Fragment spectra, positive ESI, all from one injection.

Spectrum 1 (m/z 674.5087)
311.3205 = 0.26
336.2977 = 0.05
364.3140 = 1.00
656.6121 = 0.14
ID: Ion formula probably C37H73NO7P+. This scan alone may not settle the call. Eluted at 54.8 min.

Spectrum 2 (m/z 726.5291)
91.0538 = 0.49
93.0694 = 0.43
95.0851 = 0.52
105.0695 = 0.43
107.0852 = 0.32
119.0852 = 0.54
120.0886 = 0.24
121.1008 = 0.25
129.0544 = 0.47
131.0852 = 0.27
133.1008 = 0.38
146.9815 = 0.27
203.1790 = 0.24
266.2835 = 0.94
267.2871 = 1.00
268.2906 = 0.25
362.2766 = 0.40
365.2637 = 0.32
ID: Ion formula probably C41H75NO7P+. The selected precursor is its M+2 isotope peak. Eluted at 55.3 min.

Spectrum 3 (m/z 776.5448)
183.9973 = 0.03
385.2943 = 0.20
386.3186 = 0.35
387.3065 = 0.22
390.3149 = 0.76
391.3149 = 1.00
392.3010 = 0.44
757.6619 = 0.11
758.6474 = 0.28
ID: Ion formula probably C45H77NO7P+. The selected precursor is its M+2 isotope peak. Eluted at 55.1 min.

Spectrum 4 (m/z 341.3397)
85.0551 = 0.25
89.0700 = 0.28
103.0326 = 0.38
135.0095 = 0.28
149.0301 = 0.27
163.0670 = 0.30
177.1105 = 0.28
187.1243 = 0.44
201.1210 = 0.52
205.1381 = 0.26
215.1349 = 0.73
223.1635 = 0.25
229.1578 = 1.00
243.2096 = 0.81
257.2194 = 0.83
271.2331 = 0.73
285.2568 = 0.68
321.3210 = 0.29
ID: The ion is C22H45O2+. This scan alone may not settle the call. Much of the strong signal is not assigned to this ion. Eluted at 54.6 min.

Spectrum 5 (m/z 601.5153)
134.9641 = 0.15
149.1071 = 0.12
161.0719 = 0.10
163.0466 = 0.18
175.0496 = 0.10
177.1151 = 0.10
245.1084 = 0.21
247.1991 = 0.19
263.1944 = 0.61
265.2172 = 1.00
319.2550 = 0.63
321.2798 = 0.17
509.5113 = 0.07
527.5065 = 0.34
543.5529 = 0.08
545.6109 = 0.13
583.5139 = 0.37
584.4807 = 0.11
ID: Ion formula probably C39H69O4+. This scan alone may not settle the call. Eluted at 54.3 min.

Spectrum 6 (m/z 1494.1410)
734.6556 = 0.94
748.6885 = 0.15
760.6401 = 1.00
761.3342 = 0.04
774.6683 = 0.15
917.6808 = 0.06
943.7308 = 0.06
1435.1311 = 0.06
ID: Ion formula probably C80H164N2NaO16P2+. This ion alone may not settle the call. Much of the strong signal is not assigned to this ion. Eluted at 55.2 min.

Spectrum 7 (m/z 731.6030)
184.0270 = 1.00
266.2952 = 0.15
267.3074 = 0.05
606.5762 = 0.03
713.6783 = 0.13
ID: Ion formula probably C41H84N2O6P+. Eluted at 54.7 min.

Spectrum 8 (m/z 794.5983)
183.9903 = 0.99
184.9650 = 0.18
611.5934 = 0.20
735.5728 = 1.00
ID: Ion formula probably C46H85NO7P+. This scan alone may not settle the call. Eluted at 54.7 min.

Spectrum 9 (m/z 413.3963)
95.0852 = 0.08 C7H11+
97.0644 = 0.77 C6H9O+
97.1008 = 0.05 C7H13+
109.0645 = 1.00 C7H9O+
109.1009 = 0.07 C8H13+
111.1164 = 0.04 C8H15+
121.1009 = 0.04
123.0802 = 0.13 C8H11O+
123.1165 = 0.06 C9H15+
135.1170 = 0.05 C10H15+
147.1166 = 0.04 C11H15+
149.1324 = 0.05 C11H17+
161.1319 = 0.04
163.1113 = 0.04
163.1481 = 0.04 C12H19+
240.2683 = 0.05
255.2104 = 0.06
395.3666 = 0.16
ID: Ion formula probably C26H53O3+. Eluted at 54.6 min.

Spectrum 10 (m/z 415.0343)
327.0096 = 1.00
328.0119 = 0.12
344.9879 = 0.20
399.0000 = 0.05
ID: Reads as inorganic or metal-containing ion. This scan alone may not settle the call. Eluted at 55.6 min.

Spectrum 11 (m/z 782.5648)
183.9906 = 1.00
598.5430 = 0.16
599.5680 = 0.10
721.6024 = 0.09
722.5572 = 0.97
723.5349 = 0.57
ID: Ion formula probably C44H81NO8P+. Eluted at 53.9 min.

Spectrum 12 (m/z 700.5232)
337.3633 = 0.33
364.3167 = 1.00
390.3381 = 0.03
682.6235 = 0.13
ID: Ion formula probably C39H75NO7P+. This scan alone may not settle the call. Much of the strong signal is not assigned to this ion. Eluted at 55.6 min.

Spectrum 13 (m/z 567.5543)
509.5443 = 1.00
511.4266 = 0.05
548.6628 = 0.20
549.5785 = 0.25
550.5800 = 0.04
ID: Reads as inorganic or metal-containing ion. This scan alone may not settle the call. Eluted at 54.3 min.

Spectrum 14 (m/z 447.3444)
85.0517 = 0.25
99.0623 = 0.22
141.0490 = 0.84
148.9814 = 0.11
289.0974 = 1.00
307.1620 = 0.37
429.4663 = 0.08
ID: Ion formula probably C28H47O4+. This scan alone may not settle the call. Much of the strong signal is not assigned to this ion. Eluted at 55.0 min.

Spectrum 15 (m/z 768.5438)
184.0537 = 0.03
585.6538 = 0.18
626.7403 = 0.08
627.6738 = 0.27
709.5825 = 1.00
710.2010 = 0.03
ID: Ion formula probably C41H80NNaO8P+. This scan alone may not settle the call. Eluted at 53.8 min.

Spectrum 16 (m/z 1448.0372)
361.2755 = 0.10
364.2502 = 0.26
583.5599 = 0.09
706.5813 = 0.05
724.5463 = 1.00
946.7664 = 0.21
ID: The ion is C82H149N2O14P2+. This ion alone may not settle the call. Much of the strong signal is not assigned to this ion. Eluted at 55.4 min.

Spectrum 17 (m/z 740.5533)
146.9818 = 0.25 C2H5NaO4P+
535.5079 = 0.35 C35H67O3+
557.4899 = 0.17 C35H66NaO3+
681.4816 = 1.00 C37H71NaO7P+ loss of C3H9N
740.5558 = 0.21 precursor
ID: Tentatively the lipid PC O-32:1 (C40H80NO7P, [M+Na]+). Eluted at 54.8 min.

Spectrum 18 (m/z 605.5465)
135.0057 = 0.08
137.0625 = 0.06
149.0622 = 0.08
151.0821 = 0.06
153.1416 = 0.03
163.1227 = 0.05
165.1233 = 0.04
177.1136 = 0.03
247.2258 = 0.21 C14H31O3+
249.2491 = 0.08
265.2530 = 1.00 C18H33O+
267.2729 = 0.33
321.2667 = 0.17
341.3436 = 0.17
531.6404 = 0.19
549.6518 = 0.08
586.7098 = 0.05
587.6642 = 0.27
ID: Ion formula probably C39H73O4+. Eluted at 55.0 min.

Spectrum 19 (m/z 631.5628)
95.0851 = 0.61 C7H11+
97.0644 = 0.10 C6H9O+
97.1008 = 0.20 C7H13+
107.0852 = 0.09 C8H11+
109.1009 = 0.44 C8H13+
111.1165 = 0.12 C8H15+
121.1010 = 0.15 C9H13+
123.1166 = 0.22 C9H15+
133.1010 = 0.12 C10H13+
135.1167 = 0.10 C10H15+
137.1323 = 0.11 C10H17+
147.1164 = 0.08 C11H15+
161.1323 = 0.14 C12H17+
267.2681 = 0.08 C18H35O+
273.2576 = 0.10 C20H33+
341.3043 = 1.00 C21H41O3+
395.3148 = 0.13 C24H43O4+
631.5657 = 0.64 precursor
ID: Ion C41H75O4+, likely [M+H-H2O]+ of C41H76O5; structure open. Class: Glycerolipids. Eluted at 54.4 min.

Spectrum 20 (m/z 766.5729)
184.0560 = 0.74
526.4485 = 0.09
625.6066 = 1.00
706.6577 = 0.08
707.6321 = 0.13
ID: Ion formula probably C44H81NO7P+. This scan alone may not settle the call. Eluted at 55.0 min.

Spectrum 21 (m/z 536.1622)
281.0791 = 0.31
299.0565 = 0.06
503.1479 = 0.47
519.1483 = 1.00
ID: Reads as siloxane background ion. This scan alone may not settle the call. Eluted at 55.5 min.

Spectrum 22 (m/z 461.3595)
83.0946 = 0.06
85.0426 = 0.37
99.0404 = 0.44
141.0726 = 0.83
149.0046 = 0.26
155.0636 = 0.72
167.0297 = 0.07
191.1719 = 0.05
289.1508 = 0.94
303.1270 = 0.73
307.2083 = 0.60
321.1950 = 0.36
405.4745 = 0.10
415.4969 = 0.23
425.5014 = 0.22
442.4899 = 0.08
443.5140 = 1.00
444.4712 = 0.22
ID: The ion is C29H49O4+. This scan alone may not settle the call. Much of the strong signal is not assigned to this ion. Eluted at 54.4 min.

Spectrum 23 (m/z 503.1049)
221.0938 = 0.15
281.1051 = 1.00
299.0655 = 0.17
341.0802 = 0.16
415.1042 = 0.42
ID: Reads as siloxane background ion. This scan alone may not settle the call. Eluted at 55.6 min.

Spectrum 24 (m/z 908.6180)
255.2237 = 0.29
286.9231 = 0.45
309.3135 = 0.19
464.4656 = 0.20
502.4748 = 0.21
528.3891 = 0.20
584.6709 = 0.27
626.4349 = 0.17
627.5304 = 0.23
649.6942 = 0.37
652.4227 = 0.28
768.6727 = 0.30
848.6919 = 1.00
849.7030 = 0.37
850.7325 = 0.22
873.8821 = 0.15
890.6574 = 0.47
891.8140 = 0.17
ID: Ion formula probably C47H91NO13P+. Eluted at 54.5 min.

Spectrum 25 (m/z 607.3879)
95.0852 = 0.04
383.1405 = 0.10 C22H24O4P+
439.2028 = 0.67 C26H32O4P+
495.2652 = 1.00 C30H40O4P+
551.3276 = 0.24 C34H48O4P+ loss of C4H8
ID: Ion C38H56O4P+, likely [M+H]+ of C38H55O4P; structure open. Eluted at 54.3 min.
Structure candidates for C38H55O4P [M+H]+, most likely first: CC(C)(C)c1ccc(OP(=O)(Oc2ccc(C(C)(C)C)cc2C(C)(C)C)Oc2ccc(C(C)(C)C)cc2C(C)(C)C)cc1 (in silico) (0.16) | (2-tert-butylphenyl) bis(2,4-ditert-butylphenyl) phosphate, CC(C)(C)c1ccc(OP(=O)(Oc2ccccc2C(C)(C)C)Oc2ccc(C(C)(C)C)cc2C(C)(C)C)c(C(C)(C)C)c1 (0.04) | not listed (0.80)

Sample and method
Sample origin: Homo sapiens
Acquired on: LTQ Orbitrap Velos
Preparation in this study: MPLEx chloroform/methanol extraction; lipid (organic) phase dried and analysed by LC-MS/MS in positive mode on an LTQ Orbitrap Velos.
This injection: time: 18 hours; method: lipidomics, positive mode; treatment: icMERS-CoV infection; material: Calu-3 2B4 cells
Study: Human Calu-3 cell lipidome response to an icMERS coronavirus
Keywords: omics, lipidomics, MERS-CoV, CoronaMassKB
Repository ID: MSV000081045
